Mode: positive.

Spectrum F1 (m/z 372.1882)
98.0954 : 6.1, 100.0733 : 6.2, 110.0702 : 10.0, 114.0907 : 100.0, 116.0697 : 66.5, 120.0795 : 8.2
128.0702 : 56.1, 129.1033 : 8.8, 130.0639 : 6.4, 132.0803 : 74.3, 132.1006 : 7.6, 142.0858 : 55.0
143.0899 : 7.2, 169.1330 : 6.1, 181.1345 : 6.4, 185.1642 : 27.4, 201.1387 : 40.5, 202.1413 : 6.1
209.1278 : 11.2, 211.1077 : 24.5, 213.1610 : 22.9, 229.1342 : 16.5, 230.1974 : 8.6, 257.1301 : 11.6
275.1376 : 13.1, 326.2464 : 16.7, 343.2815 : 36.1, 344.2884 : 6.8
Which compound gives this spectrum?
Likely formula C20H25N3O4 ([M+H]+, ion C20H26N3O4+). Likely class: Carboxylic acids and derivatives. This scan alone may not settle the call. It comes off at 295 s.
Annotated peaks: 275.1376 C15H19N2O3+ (C5H7NO lost) | 229.1342 C14H17N2O+ | 211.1077 C10H15N2O3+ | 209.1278 C11H17N2O2+ | 201.1387 C13H17N2+ | 185.1642 C10H21N2O+ | 181.1345 C10H17N2O+ | 169.1330 C9H17N2O+ | 142.0858 C7H12NO2+ | 132.1006 C6H14NO2+ | 132.0803 C9H10N+ | 130.0639 C9H8N+ | 128.0702 C6H10NO2+ | 120.0795 C8H10N+ | 116.0697 C5H10NO2+ | 114.0907 C6H12NO+ | 110.0702 C5H8N3+ | 100.0733 C5H10NO+ | 98.0954 C6H12N+

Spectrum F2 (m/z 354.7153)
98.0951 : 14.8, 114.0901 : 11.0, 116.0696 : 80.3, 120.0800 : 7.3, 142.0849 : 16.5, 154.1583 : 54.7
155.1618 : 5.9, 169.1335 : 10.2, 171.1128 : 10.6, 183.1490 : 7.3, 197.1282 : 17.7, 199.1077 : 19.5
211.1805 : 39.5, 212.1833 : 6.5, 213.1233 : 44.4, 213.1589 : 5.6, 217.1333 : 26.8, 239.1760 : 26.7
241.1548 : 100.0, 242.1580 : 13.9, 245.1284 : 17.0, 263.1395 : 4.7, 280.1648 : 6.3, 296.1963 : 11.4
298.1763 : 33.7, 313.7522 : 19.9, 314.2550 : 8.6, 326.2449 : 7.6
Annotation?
Fragments with one fitting formula: 154.1583 C10H20N+, 116.0696 C5H10NO2+, 98.0951 C6H12N+. It comes off at 287 s.

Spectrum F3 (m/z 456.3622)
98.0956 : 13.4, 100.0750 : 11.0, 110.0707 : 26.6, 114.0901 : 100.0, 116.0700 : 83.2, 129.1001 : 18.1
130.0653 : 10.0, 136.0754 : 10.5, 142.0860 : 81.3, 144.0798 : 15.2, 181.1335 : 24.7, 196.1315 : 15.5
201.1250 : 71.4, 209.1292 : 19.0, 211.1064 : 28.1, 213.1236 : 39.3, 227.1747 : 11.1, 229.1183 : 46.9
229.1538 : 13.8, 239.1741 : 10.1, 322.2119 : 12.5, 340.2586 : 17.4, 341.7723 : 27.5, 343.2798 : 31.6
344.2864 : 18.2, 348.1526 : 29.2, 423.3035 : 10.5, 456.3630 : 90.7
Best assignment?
Fragments with one fitting formula: 116.0700 C5H10NO2+, 98.0956 C6H12N+. It comes off at 310 s.

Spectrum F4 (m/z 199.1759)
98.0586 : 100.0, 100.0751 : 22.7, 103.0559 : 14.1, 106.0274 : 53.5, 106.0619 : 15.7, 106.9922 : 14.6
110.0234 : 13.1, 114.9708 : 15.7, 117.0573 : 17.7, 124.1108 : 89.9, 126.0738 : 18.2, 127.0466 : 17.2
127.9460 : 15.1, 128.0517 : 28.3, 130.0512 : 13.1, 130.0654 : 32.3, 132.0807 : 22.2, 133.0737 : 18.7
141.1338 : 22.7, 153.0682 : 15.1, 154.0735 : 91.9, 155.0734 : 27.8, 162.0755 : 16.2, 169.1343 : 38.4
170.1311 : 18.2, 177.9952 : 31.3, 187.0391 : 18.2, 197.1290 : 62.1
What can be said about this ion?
No confident match or formula. It comes off at 312 s.

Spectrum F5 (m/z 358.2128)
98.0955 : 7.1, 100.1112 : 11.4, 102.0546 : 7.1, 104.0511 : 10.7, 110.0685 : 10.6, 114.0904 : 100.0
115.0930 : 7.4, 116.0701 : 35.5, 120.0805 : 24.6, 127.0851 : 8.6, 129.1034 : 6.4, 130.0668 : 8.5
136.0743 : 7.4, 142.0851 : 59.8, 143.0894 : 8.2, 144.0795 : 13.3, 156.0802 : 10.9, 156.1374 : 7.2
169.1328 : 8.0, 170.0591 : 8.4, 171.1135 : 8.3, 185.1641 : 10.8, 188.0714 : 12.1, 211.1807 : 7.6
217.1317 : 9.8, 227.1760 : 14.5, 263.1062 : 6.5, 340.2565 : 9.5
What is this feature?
Fragments with one fitting formula: 116.0701 C5H10NO2+, 102.0546 C4H8NO2+, 100.1112 C6H14N+, 98.0955 C6H12N+. Ranked ion formulas (unconfirmed): C17H32N3O3S+ (score 0.21, explains 88%). It comes off at 308 s.

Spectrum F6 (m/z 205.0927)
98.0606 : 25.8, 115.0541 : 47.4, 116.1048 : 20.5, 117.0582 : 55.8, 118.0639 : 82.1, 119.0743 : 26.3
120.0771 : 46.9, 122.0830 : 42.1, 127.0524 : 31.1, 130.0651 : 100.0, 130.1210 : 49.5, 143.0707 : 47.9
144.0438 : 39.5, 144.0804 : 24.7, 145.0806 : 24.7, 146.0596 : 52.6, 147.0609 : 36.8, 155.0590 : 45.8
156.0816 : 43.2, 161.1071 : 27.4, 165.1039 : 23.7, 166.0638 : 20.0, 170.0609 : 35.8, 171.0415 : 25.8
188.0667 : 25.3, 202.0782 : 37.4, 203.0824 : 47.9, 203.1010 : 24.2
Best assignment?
Neutral losses: NH3 to 188.0667. It comes off at 284 s.

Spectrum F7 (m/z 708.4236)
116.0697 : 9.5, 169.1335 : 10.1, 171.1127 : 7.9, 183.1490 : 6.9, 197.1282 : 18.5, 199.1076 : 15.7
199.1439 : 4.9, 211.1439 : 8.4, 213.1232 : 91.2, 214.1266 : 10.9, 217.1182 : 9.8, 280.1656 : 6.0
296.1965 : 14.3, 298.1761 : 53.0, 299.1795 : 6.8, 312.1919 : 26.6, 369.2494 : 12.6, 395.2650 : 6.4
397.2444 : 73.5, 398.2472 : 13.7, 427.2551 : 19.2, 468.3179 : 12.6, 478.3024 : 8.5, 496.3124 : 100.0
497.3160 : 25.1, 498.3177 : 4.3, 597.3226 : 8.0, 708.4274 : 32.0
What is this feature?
[M+H]+ of C34H57N7O9; probably CC(C)C(NC(=O)C(NC(=O)C1CCCN1C(=O)C(N)C(C)O)C(C)C)C(=O)NC(C(=O)N1CCCC1C(=O)N1CCCC1C(=O)O)C(C)C or a near isomer. Likely class: Polypeptides. It comes off at 288 s.
Ranked candidates for C34H57N7O9 [M+H]+: CC(C)C(NC(=O)C(NC(=O)C1CCCN1C(=O)C(N)C(C)O)C(C)C)C(=O)NC(C(=O)N1CCCC1C(=O)N1CCCC1C(=O)O)C(C)C, p=0.78 | other, p=0.22
Annotated peaks: 708.4274 C34H58N7O9+ precursor | 213.1232 C10H17N2O3+ | 211.1439 C11H19N2O2+ | 199.1439 C10H19N2O2+ | 199.1076 C9H15N2O3+ | 197.1282 C10H17N2O2+ | 183.1490 C10H19N2O+ | 171.1127 C8H15N2O2+ | 169.1335 C9H17N2O+ | 116.0697 C5H10NO2+

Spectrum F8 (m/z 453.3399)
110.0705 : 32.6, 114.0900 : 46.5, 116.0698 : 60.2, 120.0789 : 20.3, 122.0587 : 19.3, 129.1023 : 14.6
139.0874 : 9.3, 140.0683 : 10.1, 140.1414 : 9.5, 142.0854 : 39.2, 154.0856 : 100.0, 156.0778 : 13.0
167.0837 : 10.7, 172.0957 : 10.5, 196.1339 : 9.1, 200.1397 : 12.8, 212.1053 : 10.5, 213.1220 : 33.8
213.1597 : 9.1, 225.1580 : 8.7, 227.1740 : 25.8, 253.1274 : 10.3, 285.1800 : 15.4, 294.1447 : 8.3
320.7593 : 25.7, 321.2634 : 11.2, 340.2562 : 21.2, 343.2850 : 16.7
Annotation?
Fragments with one fitting formula: 140.1414 C9H18N+, 139.0874 C7H11N2O+, 116.0698 C5H10NO2+. It comes off at 302 s.

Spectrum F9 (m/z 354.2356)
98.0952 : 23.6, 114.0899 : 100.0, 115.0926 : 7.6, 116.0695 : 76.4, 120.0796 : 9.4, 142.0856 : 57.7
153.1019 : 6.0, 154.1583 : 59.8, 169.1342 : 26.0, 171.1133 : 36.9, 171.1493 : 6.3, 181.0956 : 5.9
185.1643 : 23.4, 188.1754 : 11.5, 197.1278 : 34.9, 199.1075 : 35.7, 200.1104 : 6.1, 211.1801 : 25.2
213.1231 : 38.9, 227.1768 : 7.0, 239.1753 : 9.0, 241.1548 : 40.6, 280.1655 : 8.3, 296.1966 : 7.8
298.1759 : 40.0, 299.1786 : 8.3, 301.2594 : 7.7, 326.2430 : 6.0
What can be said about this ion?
Ion formula probably C18H32N3O4+. It comes off at 290 s.
Annotated peaks: 326.2430 C17H32N3O3+ (CO lost) | 298.1759 C14H24N3O4+ (C4H8 lost) | 296.1966 C15H26N3O3+ (C3H6O lost) | 280.1655 C14H22N3O3+ (C4H10O lost) | 239.1753 C13H23N2O2+ | 227.1768 C17H23+ | 213.1231 C10H17N2O3+ | 211.1801 C12H23N2O+ | 199.1075 C9H15N2O3+ | 197.1278 C10H17N2O2+ | 188.1754 C9H22N3O+ | 185.1643 C10H21N2O+ | 181.0956 C9H13N2O2+ | 171.1493 C9H19N2O+ | 171.1133 C8H15N2O2+ | 169.1342 C9H17N2O+ | 154.1583 C10H20N+ | 153.1019 C8H13N2O+ | 142.0856 C7H12NO2+ | 120.0796 C8H10N+ | 116.0695 C5H10NO2+ | 114.0899 C6H12NO+ | 98.0952 C6H12N+

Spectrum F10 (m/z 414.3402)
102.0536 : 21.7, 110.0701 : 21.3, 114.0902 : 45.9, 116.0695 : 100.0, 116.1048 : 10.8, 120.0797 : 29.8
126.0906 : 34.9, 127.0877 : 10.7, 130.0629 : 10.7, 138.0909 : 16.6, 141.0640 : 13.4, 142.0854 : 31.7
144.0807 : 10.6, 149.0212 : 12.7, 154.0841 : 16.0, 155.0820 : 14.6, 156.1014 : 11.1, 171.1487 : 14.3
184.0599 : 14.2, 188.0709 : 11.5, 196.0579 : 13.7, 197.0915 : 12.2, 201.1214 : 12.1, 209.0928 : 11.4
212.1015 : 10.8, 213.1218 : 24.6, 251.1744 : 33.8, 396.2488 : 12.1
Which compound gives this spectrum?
Fragments with one fitting formula: 127.0877 C6H11N2O+, 116.0695 C5H10NO2+, 102.0536 C4H8NO2+. It comes off at 302 s.

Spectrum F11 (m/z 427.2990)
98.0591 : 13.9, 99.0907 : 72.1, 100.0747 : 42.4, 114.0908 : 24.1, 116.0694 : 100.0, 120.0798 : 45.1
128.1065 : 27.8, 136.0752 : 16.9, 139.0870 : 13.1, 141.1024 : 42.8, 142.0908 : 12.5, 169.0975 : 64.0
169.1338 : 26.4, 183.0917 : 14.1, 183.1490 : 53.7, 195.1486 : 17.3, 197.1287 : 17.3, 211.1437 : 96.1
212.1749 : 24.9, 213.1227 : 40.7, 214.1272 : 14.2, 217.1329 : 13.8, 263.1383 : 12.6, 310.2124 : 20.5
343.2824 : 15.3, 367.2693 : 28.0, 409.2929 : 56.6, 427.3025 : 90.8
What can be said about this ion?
Likely formula C20H38N6O4 ([M+H]+, ion C20H39N6O4+). It comes off at 296 s.
Ranked candidates for C20H38N6O4 [M+H]+: leupeptin, CC(=O)NC(CC(C)C)C(=O)NC(CC(C)C)C(=O)NC(C=O)CCCNC(=N)N, p=0.15 | CCC(C)C(NC(=O)C(CC(C)C)NC(C)=O)C(=O)NC1CCCN(C(=N)N)C1O, p=0.03 | other, p=0.82
Annotated peaks: 427.3025 C20H39N6O4+ precursor | 409.2929 C20H37N6O3+ (H2O lost) | 367.2693 C19H35N4O3+ (CH4N2O lost) | 343.2824 C16H35N6O2+ (C4H4O2 lost) | 310.2124 C16H28N3O3+ | 217.1329 C13H17N2O+ | 213.1227 C10H17N2O3+ | 212.1749 C11H22N3O+ | 211.1437 C11H19N2O2+ | 197.1287 C10H17N2O2+ | 195.1486 C11H19N2O+ | 183.1490 C10H19N2O+ | 183.0917 C12H11N2+ | 169.1338 C9H17N2O+ | 169.0975 C8H13N2O2+ | 141.1024 C7H13N2O+ | 139.0870 C7H11N2O+ | 136.0752 C8H10NO+ | 128.1065 C7H14NO+ | 120.0798 C8H10N+ | 116.0694 C5H10NO2+ | 114.0908 C6H12NO+ | 100.0747 C5H10NO+ | 99.0907 C5H11N2+ | 98.0591 C5H8NO+

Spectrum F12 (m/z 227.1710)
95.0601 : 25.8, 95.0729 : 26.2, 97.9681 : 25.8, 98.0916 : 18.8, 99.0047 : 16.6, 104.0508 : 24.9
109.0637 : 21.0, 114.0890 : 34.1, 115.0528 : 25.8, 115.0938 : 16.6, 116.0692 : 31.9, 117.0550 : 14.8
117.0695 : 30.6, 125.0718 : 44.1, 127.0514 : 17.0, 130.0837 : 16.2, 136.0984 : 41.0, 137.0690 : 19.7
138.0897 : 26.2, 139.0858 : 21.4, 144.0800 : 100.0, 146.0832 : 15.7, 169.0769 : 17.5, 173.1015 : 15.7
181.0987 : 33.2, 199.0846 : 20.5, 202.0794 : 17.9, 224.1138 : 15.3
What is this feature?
Unassigned. It comes off at 300 s.

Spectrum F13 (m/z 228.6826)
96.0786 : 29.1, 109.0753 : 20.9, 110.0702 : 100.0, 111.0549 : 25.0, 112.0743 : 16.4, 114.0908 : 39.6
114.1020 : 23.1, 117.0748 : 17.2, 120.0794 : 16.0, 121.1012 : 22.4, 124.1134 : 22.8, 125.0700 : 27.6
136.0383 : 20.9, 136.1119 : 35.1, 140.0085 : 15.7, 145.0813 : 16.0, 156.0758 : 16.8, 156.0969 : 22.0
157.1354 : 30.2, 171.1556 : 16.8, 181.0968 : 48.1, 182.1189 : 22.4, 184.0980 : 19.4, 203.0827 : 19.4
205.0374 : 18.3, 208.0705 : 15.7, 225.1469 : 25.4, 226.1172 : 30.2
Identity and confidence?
No annotation. It comes off at 307 s.

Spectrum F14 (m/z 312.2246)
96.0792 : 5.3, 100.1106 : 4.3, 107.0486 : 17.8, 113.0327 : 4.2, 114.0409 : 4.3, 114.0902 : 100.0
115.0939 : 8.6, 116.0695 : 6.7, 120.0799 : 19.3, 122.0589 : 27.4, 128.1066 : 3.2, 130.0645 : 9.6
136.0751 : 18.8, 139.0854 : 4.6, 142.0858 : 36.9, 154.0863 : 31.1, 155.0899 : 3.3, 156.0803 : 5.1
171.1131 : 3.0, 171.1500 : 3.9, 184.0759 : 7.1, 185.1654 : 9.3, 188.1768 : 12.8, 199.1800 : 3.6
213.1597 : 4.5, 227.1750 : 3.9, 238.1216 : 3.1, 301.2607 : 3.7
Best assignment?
Fragments with one fitting formula: 116.0695 C5H10NO2+. Ranked ion formulas (unconfirmed): C16H30N3O3+ (score 0.21, explains 92%). It comes off at 297 s.

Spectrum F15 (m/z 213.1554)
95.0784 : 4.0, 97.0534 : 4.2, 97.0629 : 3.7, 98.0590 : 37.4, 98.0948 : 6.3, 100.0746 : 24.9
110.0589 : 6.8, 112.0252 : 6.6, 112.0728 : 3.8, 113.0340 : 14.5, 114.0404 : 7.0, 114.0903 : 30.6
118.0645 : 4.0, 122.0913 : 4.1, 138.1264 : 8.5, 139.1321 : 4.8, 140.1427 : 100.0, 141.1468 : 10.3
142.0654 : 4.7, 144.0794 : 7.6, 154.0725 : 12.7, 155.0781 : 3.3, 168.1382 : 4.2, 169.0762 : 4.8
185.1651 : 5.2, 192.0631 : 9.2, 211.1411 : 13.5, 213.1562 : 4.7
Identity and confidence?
Fragments with one fitting formula: 140.1427 C9H18N+. It comes off at 305 s.

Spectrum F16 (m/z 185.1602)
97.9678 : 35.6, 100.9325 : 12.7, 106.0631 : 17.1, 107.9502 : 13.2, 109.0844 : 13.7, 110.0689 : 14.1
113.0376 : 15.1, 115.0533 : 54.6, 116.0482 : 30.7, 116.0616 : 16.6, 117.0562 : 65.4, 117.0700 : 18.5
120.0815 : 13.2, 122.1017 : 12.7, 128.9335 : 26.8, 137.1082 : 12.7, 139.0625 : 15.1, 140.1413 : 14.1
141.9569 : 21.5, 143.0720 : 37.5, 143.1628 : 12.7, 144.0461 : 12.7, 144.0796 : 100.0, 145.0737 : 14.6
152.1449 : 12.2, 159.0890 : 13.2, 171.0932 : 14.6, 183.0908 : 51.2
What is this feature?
Unassigned. It comes off at 306 s.

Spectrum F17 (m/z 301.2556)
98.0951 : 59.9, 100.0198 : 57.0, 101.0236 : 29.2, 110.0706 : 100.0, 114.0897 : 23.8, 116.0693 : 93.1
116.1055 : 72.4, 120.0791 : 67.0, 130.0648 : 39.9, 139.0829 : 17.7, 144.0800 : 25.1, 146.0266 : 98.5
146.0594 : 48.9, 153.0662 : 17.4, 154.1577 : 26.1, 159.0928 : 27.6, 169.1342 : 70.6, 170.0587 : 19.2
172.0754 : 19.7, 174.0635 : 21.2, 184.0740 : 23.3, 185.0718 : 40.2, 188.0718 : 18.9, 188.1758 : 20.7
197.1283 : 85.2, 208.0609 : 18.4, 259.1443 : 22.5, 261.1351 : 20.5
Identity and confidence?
Fragments with one fitting formula: 154.1577 C10H20N+, 116.0693 C5H10NO2+, 98.0951 C6H12N+. It comes off at 294 s.

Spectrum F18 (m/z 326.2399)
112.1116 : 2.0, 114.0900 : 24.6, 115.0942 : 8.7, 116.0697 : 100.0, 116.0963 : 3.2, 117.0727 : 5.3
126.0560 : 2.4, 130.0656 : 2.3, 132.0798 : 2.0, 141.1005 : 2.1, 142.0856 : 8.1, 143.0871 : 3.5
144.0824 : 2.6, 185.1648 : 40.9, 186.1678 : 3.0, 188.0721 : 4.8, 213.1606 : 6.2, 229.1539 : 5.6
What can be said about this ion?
Fragments with one fitting formula: 116.0697 C5H10NO2+. Ranked ion formulas (unconfirmed): C17H32N3O3+ (score 0.19, explains 73%). It comes off at 301 s.

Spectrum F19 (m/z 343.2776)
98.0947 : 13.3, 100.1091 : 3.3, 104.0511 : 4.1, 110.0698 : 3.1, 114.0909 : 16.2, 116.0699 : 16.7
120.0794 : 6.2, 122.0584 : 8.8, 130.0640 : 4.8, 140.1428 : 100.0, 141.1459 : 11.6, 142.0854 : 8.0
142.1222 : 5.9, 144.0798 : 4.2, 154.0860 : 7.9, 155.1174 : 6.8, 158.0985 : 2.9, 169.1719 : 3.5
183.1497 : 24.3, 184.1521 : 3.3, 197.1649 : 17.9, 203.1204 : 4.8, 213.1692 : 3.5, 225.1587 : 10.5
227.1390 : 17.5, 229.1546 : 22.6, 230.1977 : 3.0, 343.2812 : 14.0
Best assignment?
Ion formula probably C16H35N6O2+. This scan alone may not settle the call. It comes off at 297 s.
Annotated peaks: 343.2812 C16H35N6O2+ precursor | 225.1587 C12H21N2O2+ | 197.1649 C11H21N2O+ | 183.1497 C10H19N2O+ | 155.1174 C8H15N2O+ | 154.0860 C8H12NO2+ | 144.0798 C10H10N+ | 142.1222 C8H16NO+ | 142.0854 C7H12NO2+ | 140.1428 C9H18N+ | 130.0640 C9H8N+ | 122.0584 C7H8NO+ | 120.0794 C8H10N+ | 116.0699 C5H10NO2+ | 114.0909 C6H12NO+ | 98.0947 C6H12N+

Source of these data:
Species: Photorhabdus or Xenorhabdus
MS platform: impact
Preparation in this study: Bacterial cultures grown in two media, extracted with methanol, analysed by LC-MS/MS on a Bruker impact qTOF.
Method: Bruker impact qTOF LC-MS/MS
Extract: methanol
Material: bacterial culture extract
Data set: PhotoXeno Thai screen
MassIVE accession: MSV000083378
